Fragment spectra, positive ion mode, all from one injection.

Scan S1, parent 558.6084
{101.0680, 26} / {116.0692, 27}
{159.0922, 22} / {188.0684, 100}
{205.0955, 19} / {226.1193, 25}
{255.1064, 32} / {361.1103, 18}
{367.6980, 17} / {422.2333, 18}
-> Formula: undetermined. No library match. RT = 201 s

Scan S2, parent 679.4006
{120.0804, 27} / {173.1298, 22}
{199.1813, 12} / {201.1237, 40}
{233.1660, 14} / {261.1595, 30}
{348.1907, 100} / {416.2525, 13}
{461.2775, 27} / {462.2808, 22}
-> Tentative composition C33H55N6O9+. (p = 0.79). RT = 257 s.
Chance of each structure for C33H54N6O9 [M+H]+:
- CC(C)CC(NC(=O)C(N)CO)C(=O)NC(Cc1ccccc1)C(=O)NC(CC(C)C)C(=O)NC(CC(C)C)C(=O)NC(CO)C(=O)O (in silico), p=0.08
- CCC(C)C(N)C(=O)NC(CC(C)C)C(=O)NC(Cc1ccccc1)C(=O)NC(CO)C(=O)NC(CC(C)C)C(=O)NC(CO)C(=O)O (in silico), p=0.05
- CCC(C)C(N)C(=O)NC(CO)C(=O)NC(Cc1ccccc1)C(=O)NC(CC(C)C)C(=O)NC(C(=O)NC(C(=O)O)C(C)C)C(C)O (in silico), p=0.03
- something else, p=0.84
Assigned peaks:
- 120.0804 C8H10N+
- 199.1813 C11H23N2O+
- 201.1237 C9H17N2O3+
- 233.1660 C14H21N2O+
- 261.1595 C15H21N2O2+
- 348.1907 C18H26N3O4+
- 462.2808 C21H40N3O8+

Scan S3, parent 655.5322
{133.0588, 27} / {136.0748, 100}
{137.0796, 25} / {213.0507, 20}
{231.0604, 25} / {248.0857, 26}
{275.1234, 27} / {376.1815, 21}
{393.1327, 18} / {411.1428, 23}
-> Formula: undetermined. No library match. RT = 233 s

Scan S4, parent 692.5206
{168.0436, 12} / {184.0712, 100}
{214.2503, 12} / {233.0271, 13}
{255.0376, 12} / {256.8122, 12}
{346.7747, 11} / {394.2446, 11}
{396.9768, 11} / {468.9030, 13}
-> Tentative composition C37H75NO8P+. RT = 609 s

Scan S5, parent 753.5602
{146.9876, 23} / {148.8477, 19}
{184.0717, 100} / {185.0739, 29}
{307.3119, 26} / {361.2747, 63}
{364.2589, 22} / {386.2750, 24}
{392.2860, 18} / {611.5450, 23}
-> Tentative composition C43H79NO7P+. The selected precursor is its M+1 isotope peak. RT = 520 s

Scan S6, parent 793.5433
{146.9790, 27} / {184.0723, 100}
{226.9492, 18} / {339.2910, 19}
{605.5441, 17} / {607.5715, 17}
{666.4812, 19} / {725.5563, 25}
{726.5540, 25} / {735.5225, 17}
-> A weak lead: PC 36:7, C44H74NO8P, [M+NH4]+. This scan alone may not settle the call. (p = 0.65). RT = 796 s.
Assigned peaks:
- 735.5225 C42H74NO7P+•

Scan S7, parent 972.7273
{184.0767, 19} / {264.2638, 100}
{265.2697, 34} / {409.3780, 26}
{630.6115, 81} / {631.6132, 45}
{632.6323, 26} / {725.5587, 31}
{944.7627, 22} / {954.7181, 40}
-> Tentative composition C54H100NO13+. The selected precursor is its M+2 isotope peak. RT = 569 s

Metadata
Organism: Homo sapiens
Acquired on: maXis
Method: C18 reversed-phase, positive ESI, maXis qTOF
Material: sputum
Data set: Cross Sectional CF Sputum Samples
Tags: cystic fibrosis, sputum
